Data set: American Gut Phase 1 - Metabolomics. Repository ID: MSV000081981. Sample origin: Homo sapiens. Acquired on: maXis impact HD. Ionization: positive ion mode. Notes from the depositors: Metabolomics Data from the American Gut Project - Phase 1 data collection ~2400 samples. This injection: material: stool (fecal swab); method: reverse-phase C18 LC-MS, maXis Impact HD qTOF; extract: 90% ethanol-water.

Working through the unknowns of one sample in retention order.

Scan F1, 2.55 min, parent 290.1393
# High (50-100%)
290.139 [precursor]
# Mid (15-50%)
168.103 [C9H14NO2+ loss of C7H6O2]
# Low (0-15%)
105.033 [C7H5O+ loss of C9H15NO3] 120.079 144.107 150.094 169.108 195.032 204.104 272.129 [C16H18NO3+ loss of H2O]
[M+H]+ of C16H19NO4; best candidate, uncertain: Norcocaine, COC(=O)C1C2CCC(CC1OC(=O)c1ccccc1)N2. Class: Benzene and substituted derivatives. Estimated probability 0.58.
Chance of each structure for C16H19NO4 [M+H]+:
- Norcocaine, COC(=O)C1C2CCC(CC1OC(=O)c1ccccc1)N2 (0.58)
- Benzoylecgonine, CN1C2CCC1C(C(=O)O)C(OC(=O)c1ccccc1)C2 (0.30)
- COC(=O)C1C2CCC(CC1C(=O)Oc1ccccc1)N2 (0.04)
- something else (0.08)

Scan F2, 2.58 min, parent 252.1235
# High (50-100%)
136.075 [C8H10NO+ loss of C5H8O3] 182.081 [C9H12NO3+ loss of C4H6O]
# Mid (15-50%)
165.054 183.085
# Low (0-15%)
107.083 123.044 [C7H7O2+ loss of C6H11NO2] 137.080 147.043 206.117 [C12H16NO2+ loss of CH2O2] 235.169
C13H18NO4+; most likely C13H17NO4 as [M+H]+. No structure assigned. This scan alone may not settle the call. Estimated probability 0.89.
Chance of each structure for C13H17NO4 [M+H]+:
- Tyr-C4:0, CCCC(=O)NC(Cc1ccc(O)cc1)C(=O)O (0.29)
- CC(C)C(=O)NC(Cc1ccc(O)cc1)C(=O)O (0.07)
- something else (0.64)

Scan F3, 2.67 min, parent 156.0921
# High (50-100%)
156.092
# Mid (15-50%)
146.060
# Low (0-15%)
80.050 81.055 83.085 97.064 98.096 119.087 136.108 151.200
By mass alone: 119.087 C9H11+. Formula: undetermined. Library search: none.

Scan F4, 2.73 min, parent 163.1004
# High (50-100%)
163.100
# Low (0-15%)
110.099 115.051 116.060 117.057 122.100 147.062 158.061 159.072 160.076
Formula: undetermined. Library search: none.

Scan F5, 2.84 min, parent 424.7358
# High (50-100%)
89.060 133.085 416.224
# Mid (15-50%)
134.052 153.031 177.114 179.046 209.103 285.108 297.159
By mass alone: 89.060 C4H9O2+. Often a marker: 89.060 (polyethylene glycol unit); isomers are possible. Formula: undetermined. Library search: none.

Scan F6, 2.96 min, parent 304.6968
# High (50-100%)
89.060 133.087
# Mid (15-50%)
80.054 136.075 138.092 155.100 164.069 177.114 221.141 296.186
By mass alone: 89.060 C4H9O2+. Often a marker: 89.060 (polyethylene glycol unit); isomers are possible. Formula: undetermined. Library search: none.

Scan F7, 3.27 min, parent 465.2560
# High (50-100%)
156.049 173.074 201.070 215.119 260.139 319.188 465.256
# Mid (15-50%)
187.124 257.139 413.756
Formula: undetermined. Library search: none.

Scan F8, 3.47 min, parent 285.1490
# High (50-100%)
107.050 [C7H7O+ loss of C11H14O2] 133.065 [C9H9O+ loss of C9H12O2]
# Mid (15-50%)
121.064 135.080 [C9H11O+ loss of C9H10O2] 147.080 [C10H11O+ loss of C8H10O2] 159.080 267.137 [C18H19O2+ loss of H2O]
# Low (0-15%)
134.068 173.097 [C12H13O+ loss of C6H8O2] 268.142
[M+H-H2O]+ of C18H22O4; best candidate, uncertain: Enterodiol, OCC(Cc1cccc(O)c1)C(CO)Cc1cccc(O)c1. Estimated probability 0.64.
Chance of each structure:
- Enterodiol, OCC(Cc1cccc(O)c1)C(CO)Cc1cccc(O)c1 as [M+H-H2O]+ (0.64)
- Oc1cccc(CC2COCC2Cc2cccc(O)c2)c1 as [M+H]+ (0.21)
- something else (0.15)

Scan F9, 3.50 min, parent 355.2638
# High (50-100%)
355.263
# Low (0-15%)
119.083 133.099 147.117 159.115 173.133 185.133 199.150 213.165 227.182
By mass alone: 173.133 C13H17+, 147.117 C11H15+. Formula: undetermined. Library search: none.

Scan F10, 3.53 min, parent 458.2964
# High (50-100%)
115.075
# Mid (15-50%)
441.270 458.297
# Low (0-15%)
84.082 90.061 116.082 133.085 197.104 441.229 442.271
Losses from the precursor: NH3 to 441.270. Formula: undetermined. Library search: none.

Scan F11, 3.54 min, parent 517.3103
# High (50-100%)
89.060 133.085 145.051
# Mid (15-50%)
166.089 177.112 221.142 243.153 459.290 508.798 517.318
By mass alone: 89.060 C4H9O2+. Often a marker: 89.060 (polyethylene glycol unit); isomers are possible. Formula: undetermined. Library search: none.

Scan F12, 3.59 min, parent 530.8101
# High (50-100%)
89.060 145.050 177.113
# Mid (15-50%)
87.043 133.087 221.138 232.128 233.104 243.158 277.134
By mass alone: 133.087 C6H13O3+, 89.060 C4H9O2+. Often a marker: 133.087 (polyethylene glycol unit), 89.060 (polyethylene glycol unit); isomers are possible. Formula: undetermined. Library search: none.

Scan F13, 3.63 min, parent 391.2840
# High (50-100%)
355.262 [C24H35O2+ loss of 2 H2O] 373.274 [C24H37O3+ loss of H2O]
# Mid (15-50%)
159.117 [C12H15+] 241.196 [C18H25+ loss of C6H14O4] 261.184 356.268 391.284 [precursor]
# Low (0-15%)
147.120 157.102 [C12H13+] 337.251
Likely cholic acid, CC(CCC(=O)O)C1CCC2C3C(O)CC4CC(O)CCC4(C)C3CC(O)C12C or a close isomer (C24H40O5, [M+H-H2O]+). Class: Steroids and steroid derivatives. Estimated probability 0.73.
Chance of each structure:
- cholic acid, CC(CCC(=O)O)C1CCC2C3C(O)CC4CC(O)CCC4(C)C3CC(O)C12C as [M+H-H2O]+ (0.35)
- CC(CCC(=O)O)C1CCC2C3CCC4CC(O)CCC4(C)C34OC4CC12C as [M+H]+ (0.04)
- 3beta-Hydroxy-11-oxo-5beta-cholan-24-oic Acid, CC(CCC(=O)O)C1CCC2C3CCC4CC(O)CCC4(C)C3C(=O)CC12C as [M+H]+ (0.04)
- CC(CCC(=O)O)C1CCC2C3C(O)CC4CC(O)CCC4(C)C3C(O)CC12C as [M+H-H2O]+ (0.04)
- 3alpha,12alpha,15alpha-Trihydroxy-5beta-cholan-24-oic Acid, CC(CCC(=O)O)C1CC(O)C2C3CCC4CC(O)CCC4(C)C3CC(O)C12C as [M+H-H2O]+ (0.04)
- something else (0.49)

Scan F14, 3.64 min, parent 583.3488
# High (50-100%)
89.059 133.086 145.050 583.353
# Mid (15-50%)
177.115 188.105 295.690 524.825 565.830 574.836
By mass alone: 89.059 C4H9O2+. Often a marker: 89.059 (polyethylene glycol unit); isomers are possible. Formula: undetermined. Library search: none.

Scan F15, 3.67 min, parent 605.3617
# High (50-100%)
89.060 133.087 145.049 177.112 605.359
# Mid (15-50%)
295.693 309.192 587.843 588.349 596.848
By mass alone: 133.087 C6H13O3+, 89.060 C4H9O2+. Often a marker: 133.087 (polyethylene glycol unit), 89.060 (polyethylene glycol unit); isomers are possible. Formula: undetermined. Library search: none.

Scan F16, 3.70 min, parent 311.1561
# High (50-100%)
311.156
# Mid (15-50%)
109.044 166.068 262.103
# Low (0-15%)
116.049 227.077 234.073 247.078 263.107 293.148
The ion is C19H20FN2O+. This scan alone may not settle the call.

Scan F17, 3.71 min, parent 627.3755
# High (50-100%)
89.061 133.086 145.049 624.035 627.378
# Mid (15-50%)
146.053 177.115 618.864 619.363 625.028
Tentative composition C33H55O11+.

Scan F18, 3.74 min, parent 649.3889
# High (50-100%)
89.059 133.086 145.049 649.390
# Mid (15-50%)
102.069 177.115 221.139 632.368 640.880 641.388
By mass alone: 133.086 C6H13O3+, 89.059 C4H9O2+. Often a marker: 133.086 (polyethylene glycol unit), 89.059 (polyethylene glycol unit); isomers are possible. Formula: undetermined. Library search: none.

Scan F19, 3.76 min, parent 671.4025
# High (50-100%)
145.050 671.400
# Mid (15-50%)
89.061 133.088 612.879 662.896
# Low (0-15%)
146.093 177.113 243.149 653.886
By mass alone: 89.061 C4H9O2+. Often a marker: 89.061 (polyethylene glycol unit); isomers are possible. Formula: undetermined. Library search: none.

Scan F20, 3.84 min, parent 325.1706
# High (50-100%)
262.103 [C18H13FN+ loss of C2H9NO] 325.172 [precursor]
# Mid (15-50%)
109.045 [C7H6F+ fluorobenzyl]
# Low (0-15%)
116.049 [C8H6N+] 166.066 221.065 227.073 234.070 246.072 247.079 [C17H10FN+•]
[M+H]+ of C20H21FN2O, probably Citalopram, CN(C)CCCC1(c2ccc(F)cc2)OCc2cc(C#N)ccc21. Class: Benzene and substituted derivatives. Estimated probability 0.83.
Chance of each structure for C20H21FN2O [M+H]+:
- Citalopram, CN(C)CCCC1(c2ccc(F)cc2)OCc2cc(C#N)ccc21 (0.83)
- something else (0.17)

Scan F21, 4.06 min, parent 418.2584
# High (50-100%)
418.260 [precursor]
# Mid (15-50%)
124.039 [C6H6NO2+] 283.155 [C15H23O5+ loss of C9H13N]
# Low (0-15%)
95.084 121.101 [C9H13+] 163.111 223.133 [C13H19O3+ loss of C11H17NO2] 277.219 343.176 416.242
Tentative composition C24H36NO5+. This scan alone may not settle the call. Estimated probability 0.82.

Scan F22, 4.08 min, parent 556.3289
# High (50-100%)
395.296 [C27H39O2+ loss of C2H11NO5S] 520.309 [C29H46NO5S+ loss of 2 H2O] 538.321 [C29H48NO6S+ loss of H2O] 539.329 [C29H49NO6S+•] 554.309
# Mid (15-50%)
133.102 [C10H13+] 502.300 [C29H44NO4S+ loss of 3 H2O] 503.313 521.312 556.337 [precursor]
Tentative composition C29H50NO7S+. This scan alone may not settle the call. Estimated probability 0.82.

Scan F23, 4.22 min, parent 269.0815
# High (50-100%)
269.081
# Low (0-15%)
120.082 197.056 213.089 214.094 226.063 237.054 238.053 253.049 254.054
Losses from the precursor: CH4O to 237.054. By mass alone: 120.082 C8H10N+. Often a marker: 120.082 (phenylalanine immonium); isomers are possible. Formula: undetermined. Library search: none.

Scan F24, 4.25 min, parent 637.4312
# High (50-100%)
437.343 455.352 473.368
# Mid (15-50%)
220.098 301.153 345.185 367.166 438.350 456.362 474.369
Formula: undetermined. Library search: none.

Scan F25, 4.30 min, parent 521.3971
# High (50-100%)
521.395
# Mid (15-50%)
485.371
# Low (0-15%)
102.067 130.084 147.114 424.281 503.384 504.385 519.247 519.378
Formula: undetermined. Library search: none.

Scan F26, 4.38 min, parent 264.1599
# High (50-100%)
120.081 [C8H10N+ loss of C7H12O3]
# Mid (15-50%)
190.121 194.117 [C11H16NO2+ loss of C4H6O]
# Low (0-15%)
121.082 191.128 195.123 218.118 [C13H16NO2+ loss of C2H6O] 241.133 246.113 264.161 [precursor]
C15H22NO3+; most likely C15H21NO3 as [M+H]+. No structure assigned. This scan alone may not settle the call. Estimated probability 0.84.

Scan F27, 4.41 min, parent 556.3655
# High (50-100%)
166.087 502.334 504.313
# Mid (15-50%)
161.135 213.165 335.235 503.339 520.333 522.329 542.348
Losses from the precursor: 3 H2O to 502.334. By mass alone: 166.087 C9H12NO2+. Formula: undetermined. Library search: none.

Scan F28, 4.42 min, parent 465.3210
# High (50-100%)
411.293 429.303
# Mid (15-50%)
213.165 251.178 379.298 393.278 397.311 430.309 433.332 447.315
The ion is C27H45O6+.

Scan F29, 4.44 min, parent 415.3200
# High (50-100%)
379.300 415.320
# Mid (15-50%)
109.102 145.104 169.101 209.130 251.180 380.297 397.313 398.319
The ion is C27H43O3+.

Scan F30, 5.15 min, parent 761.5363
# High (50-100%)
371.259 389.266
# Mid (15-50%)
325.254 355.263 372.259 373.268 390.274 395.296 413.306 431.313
Formula: undetermined. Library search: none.

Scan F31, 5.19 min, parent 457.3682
# High (50-100%)
205.160 [C14H21O+] 421.345 [C30H45O+ loss of 2 H2O] 439.358 [C30H47O2+ loss of H2O] 457.371 [precursor]
# Mid (15-50%)
135.116 [C10H15+] 149.132 189.164 [C14H21+] 193.161 201.165 [C15H21+] 207.177
Tentative composition C30H49O3+. This scan alone may not settle the call. Estimated probability 0.88.

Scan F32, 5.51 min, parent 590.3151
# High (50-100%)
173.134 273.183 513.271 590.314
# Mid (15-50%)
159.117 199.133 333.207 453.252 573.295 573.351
By mass alone: 159.117 C12H15+. Formula: undetermined. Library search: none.

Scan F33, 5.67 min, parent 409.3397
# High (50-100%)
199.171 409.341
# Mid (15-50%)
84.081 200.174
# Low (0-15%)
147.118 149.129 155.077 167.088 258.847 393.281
By mass alone: 147.118 C11H15+, 84.081 C5H10N+. Often a marker: 84.081 (lysine or pipecolate immonium); isomers are possible. Formula: undetermined. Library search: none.

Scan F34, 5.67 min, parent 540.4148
# High (50-100%)
199.170 [C12H23O2+ (piece *CCOC(=O)CCCCCCCCC)]
# Mid (15-50%)
525.364
# Low (0-15%)
120.082 157.123 166.087 200.174 520.345 521.362 522.350 526.388
[M+NH4]+ of C27H54O9, probably CCCCCCCCCC(=O)OCCOCCOCCOCCOCCOCCOCCOC(C)C. Estimated probability 0.71.
Chance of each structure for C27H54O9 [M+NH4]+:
- CCCCCCCCCC(=O)OCCOCCOCCOCCOCCOCCOCCOC(C)C (0.71)
- something else (0.29)
